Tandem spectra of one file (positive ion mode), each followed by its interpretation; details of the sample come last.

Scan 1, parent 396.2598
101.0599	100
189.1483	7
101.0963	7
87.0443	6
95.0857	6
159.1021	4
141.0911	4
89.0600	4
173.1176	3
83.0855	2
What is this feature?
Likely formula C18H34O8 ([M+NH4]+, ion C18H38NO8+). (p = 0.77). Elutes at 9.1 min.
Peak formulas, by exact mass: 189.1483 = C10H21O3+ | 159.1021 = C8H15O3+ | 141.0911 = C8H13O2+ | 101.0963 = C6H13O+ | 101.0599 = C5H9O2+ | 95.0857 = C7H11+ | 89.0600 = C4H9O2+ | 87.0443 = C4H7O2+

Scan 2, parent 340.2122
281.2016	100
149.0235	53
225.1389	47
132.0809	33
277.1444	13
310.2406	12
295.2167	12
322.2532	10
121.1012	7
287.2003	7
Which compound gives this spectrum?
Composition C18H30NO5+; not identified further. This scan alone may not settle the call. Elutes at 9.4 min.

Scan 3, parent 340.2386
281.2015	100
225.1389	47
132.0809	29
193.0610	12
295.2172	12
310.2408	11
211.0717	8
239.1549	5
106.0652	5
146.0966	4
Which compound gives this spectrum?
Ion formula probably C21H30N3O+. (p = 0.67). Elutes at 9.4 min.
Peak formulas, by exact mass: 295.2172 = C20H27N2+ loss of CH3NO | 281.2015 = C19H25N2+ loss of C2H5NO | 239.1549 = C16H19N2+ | 225.1389 = C15H17N2+ | 146.0966 = C10H12N+ | 132.0809 = C9H10N+ | 106.0652 = C7H8N+

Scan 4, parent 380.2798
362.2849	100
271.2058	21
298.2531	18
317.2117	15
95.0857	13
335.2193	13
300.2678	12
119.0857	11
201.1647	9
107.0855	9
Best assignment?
Ion formula probably C22H38NO4+. Elutes at 9.6 min.

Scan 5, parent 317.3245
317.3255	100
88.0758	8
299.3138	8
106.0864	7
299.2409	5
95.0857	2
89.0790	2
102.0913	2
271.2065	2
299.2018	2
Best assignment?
Ion formula probably C19H42NO2+. What was isolated is the M+1 isotope of that ion. (p = 0.79). Elutes at 9.8 min.

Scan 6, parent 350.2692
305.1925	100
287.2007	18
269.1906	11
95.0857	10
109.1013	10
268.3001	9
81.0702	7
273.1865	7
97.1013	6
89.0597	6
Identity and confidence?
Ion formula probably C21H36NO3+. Elutes at 10.3 min.

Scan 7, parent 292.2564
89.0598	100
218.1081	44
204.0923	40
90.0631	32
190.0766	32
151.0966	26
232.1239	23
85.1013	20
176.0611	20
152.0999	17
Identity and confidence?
By mass alone: 89.0598 C4H9O2+, 85.1013 C6H13+. Often a marker: 89.0598 (polyethylene glycol unit); isomers are possible. Elutes at 10.5 min.

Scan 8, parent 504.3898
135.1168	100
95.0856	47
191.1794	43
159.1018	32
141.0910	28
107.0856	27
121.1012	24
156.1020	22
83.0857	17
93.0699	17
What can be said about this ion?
Ion formula probably C27H54NO7+. (p = 0.77). Elutes at 10.6 min.
Peak formulas, by exact mass: 191.1794 = C14H23+ | 159.1018 = C8H15O3+ | 156.1020 = C8H14NO2+ | 141.0910 = C8H13O2+ | 135.1168 = C10H15+ | 121.1012 = C9H13+ | 107.0856 = C8H11+ | 95.0856 = C7H11+ | 93.0699 = C7H9+ | 83.0857 = C6H11+

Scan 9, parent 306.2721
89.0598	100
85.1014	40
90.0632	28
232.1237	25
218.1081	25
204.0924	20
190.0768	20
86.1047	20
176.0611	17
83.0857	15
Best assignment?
By mass alone: 89.0598 C4H9O2+, 85.1014 C6H13+, 83.0857 C6H11+. Often a marker: 89.0598 (polyethylene glycol unit); isomers are possible. Elutes at 10.7 min.

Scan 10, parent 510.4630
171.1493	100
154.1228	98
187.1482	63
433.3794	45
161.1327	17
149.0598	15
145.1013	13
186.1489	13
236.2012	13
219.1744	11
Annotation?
Formula candidates: C30H60N3O3+ (score 0.54, explains 97%). If right, neutral C30H59N3O3, [M+H]+. Under C30H60N3O3+: assigned ions: 433.3794 C27H49N2O2+, 236.2012 C15H26NO+, 219.1744 C15H23O+, 187.1482 C14H19+, 186.1489 C10H20NO2+, 171.1493 C9H19N2O+, 161.1327 C12H17+, 154.1228 C9H16NO+, 149.0598 C9H9O2+, 145.1013 C11H13+. Elutes at 11.1 min.

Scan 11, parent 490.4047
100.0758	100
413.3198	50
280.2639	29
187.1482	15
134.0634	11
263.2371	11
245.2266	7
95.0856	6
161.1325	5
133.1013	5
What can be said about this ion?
Formula candidates: C34H52NO+ (score 0.87, explains 94%). Under C34H52NO+: peaks explained: 413.3198 C31H41+, 280.2639 C18H34NO+, 263.2371 C18H31O+, 245.2266 C18H29+, 187.1482 C14H19+, 161.1325 C12H17+, 133.1013 C10H13+, 100.0758 C5H10NO+, 95.0856 C7H11+. Elutes at 11.2 min.

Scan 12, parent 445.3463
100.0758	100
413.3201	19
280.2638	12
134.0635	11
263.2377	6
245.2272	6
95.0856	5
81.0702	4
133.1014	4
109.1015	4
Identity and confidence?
Precursor loses CH4O to 413.3201. By mass alone: 100.0758 C5H10NO+. Formula candidates: C24H49N2O3S+ (score 0.35, explains 95%). Elutes at 11.2 min.

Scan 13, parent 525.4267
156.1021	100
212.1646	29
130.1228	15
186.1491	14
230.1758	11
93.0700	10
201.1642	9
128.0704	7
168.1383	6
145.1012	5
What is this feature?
Ion formula probably C30H57N2O5+. (p = 0.79). Elutes at 11.3 min.
Peak formulas, by exact mass: 230.1758 = C12H24NO3+ | 212.1646 = C12H22NO2+ | 201.1642 = C15H21+ | 186.1491 = C10H20NO2+ | 168.1383 = C10H18NO+ | 156.1021 = C8H14NO2+ | 145.1012 = C11H13+ | 130.1228 = C7H16NO+ | 128.0704 = C6H10NO2+ | 93.0700 = C7H9+

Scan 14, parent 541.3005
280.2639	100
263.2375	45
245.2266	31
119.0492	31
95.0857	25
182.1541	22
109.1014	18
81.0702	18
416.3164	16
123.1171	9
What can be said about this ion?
By mass alone: 123.1171 C9H15+, 109.1014 C8H13+, 95.0857 C7H11+, 81.0702 C6H9+. Elutes at 11.6 min.

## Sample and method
Source given for the study: environmental samples
Mass spectrometer: Q Exactive
Study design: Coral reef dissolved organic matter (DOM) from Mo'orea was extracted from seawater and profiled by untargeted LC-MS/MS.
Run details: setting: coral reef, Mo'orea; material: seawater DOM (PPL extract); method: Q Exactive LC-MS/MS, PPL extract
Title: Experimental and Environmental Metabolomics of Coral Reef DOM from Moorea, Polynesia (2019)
